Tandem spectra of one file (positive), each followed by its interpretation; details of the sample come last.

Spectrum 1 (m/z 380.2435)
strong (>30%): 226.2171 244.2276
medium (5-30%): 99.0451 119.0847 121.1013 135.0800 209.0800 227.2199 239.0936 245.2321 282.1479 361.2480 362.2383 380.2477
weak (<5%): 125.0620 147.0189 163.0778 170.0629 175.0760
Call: Best ion formula, uncertain: C21H34NO5+. tR 268 s.
Peak formulas, by exact mass: 99.0451 C5H7O2+; 121.1013 C9H13+; 135.0800 C9H11O+; 175.0760 C11H11O2+; 226.2171 C14H28NO+; 239.0936 C12H15O5+; 244.2276 C14H30NO2+; 380.2477 precursor

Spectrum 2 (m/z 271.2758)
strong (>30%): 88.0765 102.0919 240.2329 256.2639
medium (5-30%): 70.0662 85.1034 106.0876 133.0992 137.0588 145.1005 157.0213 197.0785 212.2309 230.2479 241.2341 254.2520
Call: Best ion formula, uncertain: C16H35N2O+. This scan alone may not settle the call. tR 310 s.
Peak formulas, by exact mass: 70.0662 C4H8N+; 88.0765 C4H10NO+; 102.0919 C5H12NO+; 230.2479 C14H32NO+ (C2H3N lost); 240.2329 C15H30NO+ (CH5N lost)

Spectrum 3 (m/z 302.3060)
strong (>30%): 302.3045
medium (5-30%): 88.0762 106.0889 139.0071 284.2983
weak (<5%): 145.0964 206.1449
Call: Ion formula C18H40NO2+; adduct and structure open. This scan alone may not settle the call. tR 348 s.

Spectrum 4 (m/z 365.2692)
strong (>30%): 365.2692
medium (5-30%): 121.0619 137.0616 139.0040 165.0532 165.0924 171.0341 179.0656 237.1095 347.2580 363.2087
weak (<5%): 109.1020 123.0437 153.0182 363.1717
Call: Best ion formula, uncertain: C22H37O4+. tR 393 s.

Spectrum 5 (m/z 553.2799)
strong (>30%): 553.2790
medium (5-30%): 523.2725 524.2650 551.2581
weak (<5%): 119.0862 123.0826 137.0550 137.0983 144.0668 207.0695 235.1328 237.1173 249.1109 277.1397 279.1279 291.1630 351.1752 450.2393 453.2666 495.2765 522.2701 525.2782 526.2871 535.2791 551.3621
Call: Best ion formula, uncertain: C30H42NaO8+. This scan alone may not settle the call. tR 404 s.

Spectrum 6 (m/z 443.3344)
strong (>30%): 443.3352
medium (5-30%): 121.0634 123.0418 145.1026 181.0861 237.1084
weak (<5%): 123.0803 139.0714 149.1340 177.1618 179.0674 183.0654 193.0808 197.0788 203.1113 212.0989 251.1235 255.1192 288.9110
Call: Fragments with one fitting formula: 149.1340 C11H17+, 145.1026 C11H13+. tR 448 s.

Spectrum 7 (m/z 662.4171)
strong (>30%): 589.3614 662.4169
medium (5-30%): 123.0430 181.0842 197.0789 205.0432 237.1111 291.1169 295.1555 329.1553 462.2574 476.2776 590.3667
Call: Formula candidates: C35H62NNaO7P+, score 0.10. tR 450 s.

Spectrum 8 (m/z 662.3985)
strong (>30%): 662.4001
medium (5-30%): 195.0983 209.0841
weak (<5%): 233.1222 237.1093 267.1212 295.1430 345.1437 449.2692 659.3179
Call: [M+Na]+ of C33H57N3O9; best candidate, uncertain: Enniatin B, CC(C)C1OC(=O)C(C(C)C)N(C)C(=O)C(C(C)C)OC(=O)C(C(C)C)N(C)C(=O)C(C(C)C)OC(=O)C(C(C)C)N(C)C1=O. tR 474 s.
Chance of each structure for C33H57N3O9 [M+Na]+: Enniatin B, CC(C)C1OC(=O)C(C(C)C)N(C)C(=O)C(C(C)C)OC(=O)C(C(C)C)N(C)C(=O)C(C(C)C)OC(=O)C(C(C)C)N(C)C1=O, p=0.64; other, p=0.36
Peak formulas, by exact mass: 195.0983 C6H15N2O5+; 209.0841 C14H11NO+•; 233.1222 C17H15N+•; 449.2692 C24H37N2O6+; 662.4001 precursor

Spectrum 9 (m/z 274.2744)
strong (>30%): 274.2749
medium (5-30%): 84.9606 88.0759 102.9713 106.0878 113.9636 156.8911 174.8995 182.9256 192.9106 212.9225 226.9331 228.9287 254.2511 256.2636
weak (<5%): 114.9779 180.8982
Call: Ion formula C16H36NO2+; adduct and structure open. tR 734 s.

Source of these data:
Organism: Ceratotherium simum simum
MS platform: maXis
Study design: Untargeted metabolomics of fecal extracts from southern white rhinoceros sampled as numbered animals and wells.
Sample: material: feces; method: C18 RP-UHPLC, positive mode, Bruker maXis Impact; extract: methanol
Title: SD Zoo - TheWilds - Maxis
